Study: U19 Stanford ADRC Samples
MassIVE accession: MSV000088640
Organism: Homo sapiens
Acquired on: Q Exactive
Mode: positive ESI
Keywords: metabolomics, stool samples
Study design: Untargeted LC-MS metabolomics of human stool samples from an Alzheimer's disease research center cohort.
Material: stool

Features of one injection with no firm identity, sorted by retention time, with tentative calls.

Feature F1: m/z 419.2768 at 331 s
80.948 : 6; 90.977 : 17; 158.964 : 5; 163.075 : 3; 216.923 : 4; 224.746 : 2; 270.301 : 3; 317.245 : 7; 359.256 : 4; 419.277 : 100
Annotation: The ion is C23H40NaO5+. A better scan would help confirm this.

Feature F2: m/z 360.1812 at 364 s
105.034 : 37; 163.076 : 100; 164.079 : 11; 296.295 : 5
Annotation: Tentative composition C20H26NO5+. Another ion of the same compound would help confirm this.

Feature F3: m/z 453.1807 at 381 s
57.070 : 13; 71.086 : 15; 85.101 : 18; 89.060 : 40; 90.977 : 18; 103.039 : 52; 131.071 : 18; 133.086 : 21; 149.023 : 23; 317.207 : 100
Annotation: Low-mass fragments fit 133.086 C6H13O3+, 131.071 C6H11O3+, 103.039 C4H7O3+, 89.060 C4H9O2+, 85.101 C6H13+. Possible markers: 133.086 (polyethylene glycol unit), 89.060 (polyethylene glycol unit).

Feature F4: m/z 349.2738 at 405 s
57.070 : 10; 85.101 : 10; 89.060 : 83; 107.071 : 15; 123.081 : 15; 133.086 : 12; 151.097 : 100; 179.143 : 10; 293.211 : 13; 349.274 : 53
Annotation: C22H37O3+; most likely C22H36O3 as [M+H]+. No structure assigned. A better scan would help confirm this.
Candidates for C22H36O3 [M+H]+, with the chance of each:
12,15-Epoxy-13,14-dimethyleicosa-10,12,14-trienoic acid, CCCCCc1oc(C=CCCCCCCCCC(=O)O)c(C)c1C: 33%
CC1(C)CCCC(C)(C)C23OOC12C12OC31C(C)(C)CCCC2(C)C: 4%
none of these: 63%

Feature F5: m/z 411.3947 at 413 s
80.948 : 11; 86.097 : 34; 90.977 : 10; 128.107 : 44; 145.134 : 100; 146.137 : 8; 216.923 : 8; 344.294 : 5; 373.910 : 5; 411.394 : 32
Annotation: Tentative formulas, best first: C25H51N2O2+ 0.32. Low-mass fragments fit 145.134 C7H17N2O+, 128.107 C7H14NO+, 86.097 C5H12N+. Possible markers: 86.097 (leucine or isoleucine immonium).

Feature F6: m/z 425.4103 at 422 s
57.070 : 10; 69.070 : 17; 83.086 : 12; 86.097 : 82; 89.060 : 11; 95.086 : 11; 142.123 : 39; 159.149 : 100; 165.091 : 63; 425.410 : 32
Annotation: Tentative formulas, best first: C26H53N2O2+ 0.60. Top candidate: [M+H]+ of C26H52N2O2. Assuming C26H53N2O2+: assigned ions: 165.091 C10H13O2+, 159.149 C8H19N2O+, 142.123 C8H16NO+, 86.097 C5H12N+, 83.086 C6H11+, 69.070 C5H9+.

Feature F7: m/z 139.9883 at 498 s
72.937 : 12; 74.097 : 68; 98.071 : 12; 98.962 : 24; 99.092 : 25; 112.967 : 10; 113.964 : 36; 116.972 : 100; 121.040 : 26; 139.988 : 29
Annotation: Likely inorganic or metal-containing ion.

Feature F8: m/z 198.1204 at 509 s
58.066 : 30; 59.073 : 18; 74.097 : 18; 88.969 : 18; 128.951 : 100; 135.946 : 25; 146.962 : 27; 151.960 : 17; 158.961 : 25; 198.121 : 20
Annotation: Low-mass fragments fit 74.097 C4H12N+, 58.066 C3H8N+.
